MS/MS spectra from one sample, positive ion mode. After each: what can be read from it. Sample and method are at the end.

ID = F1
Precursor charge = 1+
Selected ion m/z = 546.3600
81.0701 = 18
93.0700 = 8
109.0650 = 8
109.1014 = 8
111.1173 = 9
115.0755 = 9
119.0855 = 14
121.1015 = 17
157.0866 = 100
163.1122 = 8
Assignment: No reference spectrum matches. Candidate ion formulas, none certain: C35H48NO4+ (score 0.11, explains 93%). Fragments with one fitting formula: 163.1122 C11H15O+, 157.0866 C8H13O3+, 121.1015 C9H13+, 119.0855 C9H11+, 115.0755 C6H11O2+, 111.1173 C8H15+, 109.1014 C8H13+, 109.0650 C7H9O+, 93.0700 C7H9+, 81.0701 C6H9+. RT = 671 s

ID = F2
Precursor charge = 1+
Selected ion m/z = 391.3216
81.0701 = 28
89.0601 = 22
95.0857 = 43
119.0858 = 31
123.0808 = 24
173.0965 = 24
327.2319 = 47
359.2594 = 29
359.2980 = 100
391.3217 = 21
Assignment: Best ion formula, uncertain: C25H43O3+. (p = 0.53). RT = 662 s.
Peak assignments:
  81.0701 C6H9+
  95.0857 C7H11+
  119.0858 C9H11+
  123.0808 C8H11O+
  173.0965 C12H13O+
  391.3217 C25H43O3+ precursor

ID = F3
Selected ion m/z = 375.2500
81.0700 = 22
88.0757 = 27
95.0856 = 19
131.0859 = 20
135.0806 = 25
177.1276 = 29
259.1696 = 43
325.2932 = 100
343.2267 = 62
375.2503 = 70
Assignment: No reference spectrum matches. No confident formula. Fragments with one fitting formula: 135.0806 C9H11O+, 131.0859 C10H11+, 95.0856 C7H11+, 88.0757 C4H10NO+, 81.0700 C6H9+. RT = 665 s

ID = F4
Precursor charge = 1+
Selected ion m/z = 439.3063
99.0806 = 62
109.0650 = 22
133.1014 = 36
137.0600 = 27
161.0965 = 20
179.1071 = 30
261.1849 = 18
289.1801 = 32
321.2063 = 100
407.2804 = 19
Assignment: Ion C25H43O6+, likely [M+H]+ of C25H42O6; structure open. (p = 0.89). RT = 671 s.
Structure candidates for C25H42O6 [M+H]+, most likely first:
  Herboxidiene, COC(C(C)O)C(C)C1OC1(C)CC(C)C=CC=C(C)C1OC(CC(=O)O)CCC1C (0.16)
  something else (0.84)
Peak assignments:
  99.0806 C6H11O+
  109.0650 C7H9O+
  133.1014 C10H13+
  137.0600 C8H9O2+
  161.0965 C11H13O+
  179.1071 C11H15O2+
  261.1849 C17H25O2+
  321.2063 C19H29O4+
  407.2804 C24H39O5+

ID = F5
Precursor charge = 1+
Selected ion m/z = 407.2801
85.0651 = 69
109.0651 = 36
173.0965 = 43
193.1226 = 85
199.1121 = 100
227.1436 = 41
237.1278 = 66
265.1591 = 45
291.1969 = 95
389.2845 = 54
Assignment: Best ion formula, uncertain: C24H39O5+. (p = 0.81). RT = 669 s.
Peak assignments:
  85.0651 C5H9O+
  109.0651 C7H9O+
  173.0965 C12H13O+
  193.1226 C12H17O2+
  199.1121 C14H15O+
  291.1969 C18H27O3+

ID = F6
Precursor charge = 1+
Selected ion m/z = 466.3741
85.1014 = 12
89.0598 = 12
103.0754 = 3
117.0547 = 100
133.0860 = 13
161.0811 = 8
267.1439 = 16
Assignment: Tentatively CCCCCCCCCCCCCOCCOCCOCCOCCOCC(=O)OC or a related isomer (C24H48O7, [M+NH4]+). Likely class: Carboxylic acids and derivatives. (p = 0.62). RT = 673 s.
Structure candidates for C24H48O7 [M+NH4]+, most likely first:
  CCCCCCCCCCCCCOCCOCCOCCOCCOCC(=O)OC (0.62)
  something else (0.38)
Peak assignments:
  85.1014 C6H13+
  117.0547 C5H9O3+
  161.0811 C7H13O4+
  267.1439 C11H23O7+

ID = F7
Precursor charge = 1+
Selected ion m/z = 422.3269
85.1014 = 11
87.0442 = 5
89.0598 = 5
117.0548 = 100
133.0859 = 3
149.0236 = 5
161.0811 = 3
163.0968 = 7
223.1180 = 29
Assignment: Best ion formula, uncertain: C25H44NO4+. This scan alone may not settle the call. (p = 0.80). RT = 674 s.
Peak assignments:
  85.1014 C6H13+
  87.0442 C4H7O2+
  117.0548 C5H9O3+
  149.0236 C8H5O3+
  163.0968 C7H15O4+

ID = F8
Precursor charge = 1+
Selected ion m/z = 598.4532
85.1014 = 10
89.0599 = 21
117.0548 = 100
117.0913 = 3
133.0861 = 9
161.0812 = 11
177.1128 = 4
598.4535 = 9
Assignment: Tentatively CCCCCCCCCCCCCOCCOCCOCCOCCOCCOCCOCCOCC(=O)OC or a related isomer (C30H60O10, [M+NH4]+). Likely class: Carboxylic acids and derivatives. (p = 0.62). RT = 676 s.
Structure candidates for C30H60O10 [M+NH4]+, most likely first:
  CCCCCCCCCCCCCOCCOCCOCCOCCOCCOCCOCCOCC(=O)OC (0.62)
  something else (0.38)
Peak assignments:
  85.1014 C6H13+
  89.0599 C4H9O2+
  117.0548 C5H9O3+
  133.0861 C6H13O3+
  161.0812 C7H13O4+
  598.4535 C30H64NO10+ precursor

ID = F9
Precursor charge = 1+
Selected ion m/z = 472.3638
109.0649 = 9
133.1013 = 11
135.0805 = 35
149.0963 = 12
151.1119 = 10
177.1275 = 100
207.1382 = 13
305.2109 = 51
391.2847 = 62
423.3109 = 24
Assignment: Best ion formula, uncertain: C26H50NO6+. (p = 0.75). RT = 675 s.
Peak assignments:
  109.0649 C7H9O+
  133.1013 C10H13+
  135.0805 C9H11O+
  149.0963 C10H13O+
  151.1119 C10H15O+
  177.1275 C12H17O+
  207.1382 C13H19O2+
  391.2847 C24H39O4+
  423.3109 C25H43O5+

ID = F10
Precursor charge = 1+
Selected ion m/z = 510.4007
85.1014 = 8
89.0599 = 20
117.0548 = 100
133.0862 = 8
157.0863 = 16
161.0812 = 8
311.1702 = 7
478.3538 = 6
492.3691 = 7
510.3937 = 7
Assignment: Tentatively CCCCCCCCCCCCCOCCOCCOCCOCCOCCOCC(=O)OC or a related isomer (C26H52O8, [M+NH4]+). Likely class: Carboxylic acids and derivatives. (p = 0.56). RT = 677 s.
Structure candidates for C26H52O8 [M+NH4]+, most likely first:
  CCCCCCCCCCCCCOCCOCCOCCOCCOCCOCC(=O)OC (0.56)
  CCCCCCCCCCCCCOCCOCCOCCOCCOCCOCCC(=O)O (0.07)
  something else (0.37)
Peak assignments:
  85.1014 C6H13+
  89.0599 C4H9O2+
  117.0548 C5H9O3+
  133.0862 C6H13O3+
  157.0863 C8H13O3+
  161.0812 C7H13O4+
  311.1702 C13H27O8+

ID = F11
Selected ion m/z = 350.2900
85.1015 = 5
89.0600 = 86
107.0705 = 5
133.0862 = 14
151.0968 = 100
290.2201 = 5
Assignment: Best ion formula, uncertain: C18H40NO5+. (p = 0.66). RT = 662 s.
Peak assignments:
  85.1015 C6H13+
  107.0705 C4H11O3+
  151.0968 C6H15O4+

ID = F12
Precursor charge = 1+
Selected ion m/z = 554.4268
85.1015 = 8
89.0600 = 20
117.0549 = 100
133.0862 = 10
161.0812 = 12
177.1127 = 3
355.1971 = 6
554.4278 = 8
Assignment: Tentatively CCCCCCCCCCCCCOCCOCCOCCOCCOCCOCCOCC(=O)OC or a related isomer (C28H56O9, [M+NH4]+). Likely class: Carboxylic acids and derivatives. (p = 0.65). RT = 677 s.
Structure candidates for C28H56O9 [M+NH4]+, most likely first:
  CCCCCCCCCCCCCOCCOCCOCCOCCOCCOCCOCC(=O)OC (0.65)
  something else (0.35)
Peak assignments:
  85.1015 C6H13+
  89.0600 C4H9O2+
  117.0549 C5H9O3+
  133.0862 C6H13O3+
  161.0812 C7H13O4+
  355.1971 C15H31O9+
  554.4278 C28H60NO9+ precursor

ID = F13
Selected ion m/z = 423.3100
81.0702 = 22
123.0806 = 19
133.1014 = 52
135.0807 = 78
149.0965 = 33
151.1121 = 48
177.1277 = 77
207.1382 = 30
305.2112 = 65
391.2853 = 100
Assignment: Ion C25H43O5+, likely [M+H]+ of C25H42O5; structure open. (p = 0.87). RT = 670 s.
Peak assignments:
  81.0702 C6H9+
  123.0806 C8H11O+
  133.1014 C10H13+
  135.0807 C9H11O+
  149.0965 C10H13O+
  151.1121 C10H15O+
  177.1277 C12H17O+
  207.1382 C13H19O2+
  305.2112 C19H29O3+
  391.2853 C24H39O4+

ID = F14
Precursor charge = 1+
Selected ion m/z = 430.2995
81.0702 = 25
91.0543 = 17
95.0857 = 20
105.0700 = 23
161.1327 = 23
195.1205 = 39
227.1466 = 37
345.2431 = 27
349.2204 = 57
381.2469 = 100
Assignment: Best ion formula, uncertain: C23H44NO4S+. (p = 0.61). RT = 670 s.
Peak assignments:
  81.0702 C6H9+
  91.0543 C7H7+
  95.0857 C7H11+
  105.0700 C8H9+
  161.1327 C12H17+
  195.1205 C12H19S+
  227.1466 C13H23OS+
  349.2204 C21H33O2S+
  381.2469 C22H37O3S+

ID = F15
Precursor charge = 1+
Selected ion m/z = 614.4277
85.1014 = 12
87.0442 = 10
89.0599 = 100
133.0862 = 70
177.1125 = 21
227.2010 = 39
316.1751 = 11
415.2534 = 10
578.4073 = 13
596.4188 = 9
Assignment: Best ion formula, uncertain: C33H60NO9+. (p = 0.76). RT = 661 s.
Peak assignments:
  85.1014 C6H13+
  87.0442 C4H7O2+
  227.2010 C14H27O2+
  316.1751 C15H26NO6+
  578.4073 C33H56NO7+

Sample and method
Source given for the study: environmental samples
MS platform: Q Exactive
Material: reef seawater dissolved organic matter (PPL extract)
Extract: solid-phase extraction (PPL)
Setting: coral reef, Moorea
Data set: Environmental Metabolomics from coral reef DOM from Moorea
